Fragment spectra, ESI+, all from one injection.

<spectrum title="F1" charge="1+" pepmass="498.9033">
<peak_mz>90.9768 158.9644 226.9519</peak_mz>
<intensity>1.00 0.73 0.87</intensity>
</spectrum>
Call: Likely salt cluster ion: C7H3O10F6Na6+. RT = 62 s

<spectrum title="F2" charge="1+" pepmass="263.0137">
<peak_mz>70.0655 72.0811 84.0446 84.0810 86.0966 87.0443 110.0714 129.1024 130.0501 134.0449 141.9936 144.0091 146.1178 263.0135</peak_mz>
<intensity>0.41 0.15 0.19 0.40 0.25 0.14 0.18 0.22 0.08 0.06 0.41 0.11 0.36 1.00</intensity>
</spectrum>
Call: Likely Cystine, NC(CSSCC(N)C(=O)O)C(=O)O (C6H12N2O4S2, [M+Na]+). This ion alone may not settle the call. RT = 66 s.
Assigned peaks: m/z 70.0655 C4H8N+; m/z 72.0811 C4H10N+; m/z 84.0446 C4H6NO+; m/z 84.0810 C5H10N+; m/z 86.0966 C5H12N+; m/z 87.0443 C4H7O2+; m/z 130.0501 C5H8NO3+; m/z 134.0449 C4H8NO4+; m/z 141.9936 C3H5NNaO2S+; m/z 144.0091 C3H7NNaO2S+; m/z 263.0135 C6H12N2NaO4S2+ precursor

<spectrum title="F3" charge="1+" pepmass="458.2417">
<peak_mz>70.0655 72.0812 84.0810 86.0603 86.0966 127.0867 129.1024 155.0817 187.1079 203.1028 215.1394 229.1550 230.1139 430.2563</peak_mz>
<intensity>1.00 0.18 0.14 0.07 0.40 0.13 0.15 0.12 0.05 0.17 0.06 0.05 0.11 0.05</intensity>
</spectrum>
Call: Small ions: 155.0817 C7H11N2O2+, 129.1024 C6H13N2O+, 127.0867 C6H11N2O+, 86.0966 C5H12N+, 86.0603 C4H8NO+, 84.0810 C5H10N+, 72.0812 C4H10N+, 70.0655 C4H8N+. Possible markers: 86.0966 (leucine or isoleucine immonium), 70.0655 (proline immonium). RT = 68 s

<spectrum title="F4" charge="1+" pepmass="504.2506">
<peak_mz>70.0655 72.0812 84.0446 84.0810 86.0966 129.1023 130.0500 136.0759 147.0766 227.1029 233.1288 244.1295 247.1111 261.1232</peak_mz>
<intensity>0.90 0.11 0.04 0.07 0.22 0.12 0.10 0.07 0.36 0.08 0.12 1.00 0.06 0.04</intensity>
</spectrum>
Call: Formula candidates: C29H34N3O5+, score 0.13. Small ions: 147.0766 C5H11N2O3+, 136.0759 C8H10NO+, 130.0500 C5H8NO3+, 129.1023 C6H13N2O+, 86.0966 C5H12N+, 84.0810 C5H10N+, 72.0812 C4H10N+, 70.0655 C4H8N+. Possible markers: 86.0966 (leucine or isoleucine immonium), 70.0655 (proline immonium). RT = 69 s

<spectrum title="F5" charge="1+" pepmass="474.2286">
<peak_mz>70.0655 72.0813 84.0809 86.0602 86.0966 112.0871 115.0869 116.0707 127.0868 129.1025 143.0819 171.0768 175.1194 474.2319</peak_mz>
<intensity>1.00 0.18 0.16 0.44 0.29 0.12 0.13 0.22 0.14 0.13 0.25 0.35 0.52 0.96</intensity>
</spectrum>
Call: Small ions: 171.0768 C7H11N2O3+, 143.0819 C6H11N2O2+, 129.1025 C6H13N2O+, 127.0868 C6H11N2O+, 116.0707 C5H10NO2+, 115.0869 C5H11N2O+, 112.0871 C5H10N3+, 86.0966 C5H12N+, 86.0602 C4H8NO+, 84.0809 C5H10N+, 72.0813 C4H10N+, 70.0655 C4H8N+. Possible markers: 86.0966 (leucine or isoleucine immonium), 84.0809 (lysine or pipecolate immonium), 70.0655 (proline immonium). RT = 110 s

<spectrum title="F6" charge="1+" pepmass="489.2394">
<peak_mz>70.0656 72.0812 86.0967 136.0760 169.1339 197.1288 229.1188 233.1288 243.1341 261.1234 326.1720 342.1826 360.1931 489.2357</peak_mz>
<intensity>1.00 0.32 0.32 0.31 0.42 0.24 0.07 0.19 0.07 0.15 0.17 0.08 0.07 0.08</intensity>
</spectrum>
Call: Formula candidates: C29H33N2O5+, score 0.64. If right, neutral C29H32N2O5, [M+H]+. If C29H33N2O5+: main product ions: 261.1234 C14H17N2O3+, 243.1341 C11H19N2O4+, 233.1288 C13H17N2O2+, 229.1188 C10H17N2O4+, 197.1288 C10H17N2O2+, 169.1339 C9H17N2O+, 136.0760 C8H10NO+, 86.0967 C5H12N+, 72.0812 C4H10N+, 70.0656 C4H8N+. RT = 274 s

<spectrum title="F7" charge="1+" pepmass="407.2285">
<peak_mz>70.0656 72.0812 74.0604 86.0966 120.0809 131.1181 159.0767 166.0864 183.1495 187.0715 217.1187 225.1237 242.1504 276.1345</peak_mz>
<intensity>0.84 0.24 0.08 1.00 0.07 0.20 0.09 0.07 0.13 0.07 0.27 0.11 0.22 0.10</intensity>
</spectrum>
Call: Ion formula probably C20H31N4O5+. This ion alone may not settle the call. RT = 309 s.
Assigned peaks: m/z 70.0656 C4H8N+; m/z 72.0812 C4H10N+; m/z 74.0604 C3H8NO+; m/z 86.0966 C5H12N+; m/z 120.0809 C8H10N+; m/z 131.1181 C6H15N2O+; m/z 159.0767 C6H11N2O3+; m/z 166.0864 C9H12NO2+; m/z 183.1495 C10H19N2O+; m/z 187.0715 C7H11N2O4+; m/z 217.1187 C9H17N2O4+; m/z 225.1237 C11H17N2O3+; m/z 242.1504 C11H20N3O3+; m/z 276.1345 C14H18N3O3+

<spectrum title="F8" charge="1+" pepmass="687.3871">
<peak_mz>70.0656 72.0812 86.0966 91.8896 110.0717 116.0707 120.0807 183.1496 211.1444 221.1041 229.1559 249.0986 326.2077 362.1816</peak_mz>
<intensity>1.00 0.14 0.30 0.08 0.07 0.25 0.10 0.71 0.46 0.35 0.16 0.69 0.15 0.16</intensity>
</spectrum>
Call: Likely formula C33H50N8O8 ([M+H]+, ion C33H51N8O8+). Class: Polypeptides. RT = 366 s.
Assigned peaks: m/z 70.0656 C4H8N+; m/z 72.0812 C4H10N+; m/z 86.0966 C5H12N+; m/z 110.0717 C5H8N3+; m/z 116.0707 C5H10NO2+; m/z 120.0807 C8H10N+; m/z 183.1496 C10H19N2O+; m/z 211.1444 C11H19N2O2+; m/z 221.1041 C10H13N4O2+; m/z 229.1559 C11H21N2O3+; m/z 249.0986 C11H13N4O3+; m/z 326.2077 C16H28N3O4+

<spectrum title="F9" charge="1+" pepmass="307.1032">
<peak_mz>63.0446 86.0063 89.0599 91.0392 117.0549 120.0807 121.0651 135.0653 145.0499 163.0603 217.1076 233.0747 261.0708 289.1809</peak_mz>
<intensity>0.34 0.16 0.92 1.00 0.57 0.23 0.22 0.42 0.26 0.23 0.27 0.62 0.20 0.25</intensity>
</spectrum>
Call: Neutral losses: C6H10O5 to 145.0499. Small ions: 163.0603 C6H11O5+, 145.0499 C6H9O4+, 135.0653 C5H11O4+, 120.0807 C8H10N+, 117.0549 C5H9O3+, 91.0392 C3H7O3+, 89.0599 C4H9O2+, 63.0446 C2H7O2+. Possible markers: 163.0603 (hexose oxonium), 120.0807 (phenylalanine immonium), 89.0599 (polyethylene glycol unit). RT = 407 s

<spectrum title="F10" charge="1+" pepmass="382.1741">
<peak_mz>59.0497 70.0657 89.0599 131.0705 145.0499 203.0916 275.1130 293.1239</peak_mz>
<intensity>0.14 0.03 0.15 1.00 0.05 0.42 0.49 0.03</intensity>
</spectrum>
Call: Small ions: 131.0705 C6H11O3+, 89.0599 C4H9O2+, 59.0497 C3H7O+. RT = 446 s

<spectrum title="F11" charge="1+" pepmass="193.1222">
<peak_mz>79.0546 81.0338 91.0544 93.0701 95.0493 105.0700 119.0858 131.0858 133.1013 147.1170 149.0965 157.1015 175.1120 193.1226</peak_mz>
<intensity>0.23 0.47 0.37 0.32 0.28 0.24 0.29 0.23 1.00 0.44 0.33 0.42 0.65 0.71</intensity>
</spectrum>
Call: Composition C12H17O2+; not identified further. This scan alone may not settle the call. RT = 457 s.
Assigned peaks: m/z 79.0546 C6H7+; m/z 81.0338 C5H5O+; m/z 91.0544 C7H7+; m/z 93.0701 C7H9+; m/z 95.0493 C6H7O+; m/z 105.0700 C8H9+; m/z 119.0858 C9H11+; m/z 131.0858 C10H11+; m/z 133.1013 C10H13+; m/z 147.1170 C11H15+; m/z 149.0965 C10H13O+; m/z 157.1015 C12H13+; m/z 175.1120 C12H15O+; m/z 193.1226 C12H17O2+ precursor

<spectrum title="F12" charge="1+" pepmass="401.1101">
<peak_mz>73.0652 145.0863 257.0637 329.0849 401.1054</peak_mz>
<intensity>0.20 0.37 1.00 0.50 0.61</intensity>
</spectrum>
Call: Small ions: 145.0863 C7H13O3+, 73.0652 C4H9O+. RT = 486 s

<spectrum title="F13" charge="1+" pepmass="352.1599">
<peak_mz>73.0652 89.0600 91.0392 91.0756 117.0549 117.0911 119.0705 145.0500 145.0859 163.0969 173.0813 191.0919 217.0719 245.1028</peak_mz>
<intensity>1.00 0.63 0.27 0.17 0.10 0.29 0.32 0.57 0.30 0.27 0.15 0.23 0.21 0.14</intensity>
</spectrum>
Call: Likely formula C14H22O9 ([M+NH4]+, ion C14H26NO9+). Class: Carboxylic acids and derivatives. RT = 500 s.
Assigned peaks: m/z 73.0652 C4H9O+; m/z 89.0600 C4H9O2+; m/z 91.0392 C3H7O3+; m/z 91.0756 C4H11O2+; m/z 117.0549 C5H9O3+; m/z 117.0911 C6H13O2+; m/z 119.0705 C5H11O3+; m/z 145.0500 C6H9O4+; m/z 145.0859 C7H13O3+; m/z 163.0969 C7H15O4+; m/z 173.0813 C8H13O4+; m/z 191.0919 C8H15O5+; m/z 217.0719 C9H13O6+; m/z 245.1028 C11H17O6+
Structure candidates for C14H22O9 [M+NH4]+, most likely first: CCOC(=O)C(C)OC(=O)C(C)OC(=O)C(C)OC(=O)C(C)O (0.28); CCOC(C)C(=O)OC(C)C(=O)OC(C)C(=O)OC(C)C(=O)O (in silico) (0.06); none of these (0.66)

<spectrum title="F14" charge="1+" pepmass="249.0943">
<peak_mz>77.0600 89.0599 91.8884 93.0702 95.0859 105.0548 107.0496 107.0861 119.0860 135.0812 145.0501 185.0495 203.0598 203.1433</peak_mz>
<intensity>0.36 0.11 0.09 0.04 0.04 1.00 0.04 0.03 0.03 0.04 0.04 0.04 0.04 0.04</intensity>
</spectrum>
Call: Small ions: 105.0548 C4H9O3+, 89.0599 C4H9O2+, 77.0600 C3H9O2+. RT = 502 s

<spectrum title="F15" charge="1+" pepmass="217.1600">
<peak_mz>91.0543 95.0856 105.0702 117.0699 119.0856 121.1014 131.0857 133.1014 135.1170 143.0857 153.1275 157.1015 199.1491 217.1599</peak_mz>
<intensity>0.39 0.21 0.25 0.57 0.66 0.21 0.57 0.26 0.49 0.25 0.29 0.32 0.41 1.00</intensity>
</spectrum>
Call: Tentatively 9-phenyl nonanoic acid, O=C(O)CCCCCCCCc1ccccc1 (C15H22O2, [M+H-H2O]+). RT = 530 s.
Assigned peaks: m/z 91.0543 C7H7+; m/z 95.0856 C7H11+; m/z 105.0702 C8H9+; m/z 117.0699 C9H9+; m/z 119.0856 C9H11+; m/z 121.1014 C9H13+; m/z 131.0857 C10H11+; m/z 133.1014 C10H13+; m/z 135.1170 C10H15+; m/z 143.0857 C11H11+; m/z 153.1275 C10H17O+; m/z 157.1015 C12H13+; m/z 199.1491 C15H19+; m/z 217.1599 C15H21O+ precursor
Structure candidates for C15H22O2 [M+H-H2O]+, most likely first: 9-phenyl nonanoic acid, O=C(O)CCCCCCCCc1ccccc1 (0.65); none of these (0.35)

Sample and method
Source given for the study: 818|Bacteroides thetaiotaomicron
Instrument: Q Exactive
Study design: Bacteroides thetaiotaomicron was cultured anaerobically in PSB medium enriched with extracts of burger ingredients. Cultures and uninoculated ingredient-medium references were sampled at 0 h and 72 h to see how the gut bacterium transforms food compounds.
Run details: extract: C18 SPE, methanol-water (1:1); treatment: Pickles extract; method: C18 reverse phase, positive mode, Q Exactive; medium: PSB; time: 0 h
Study: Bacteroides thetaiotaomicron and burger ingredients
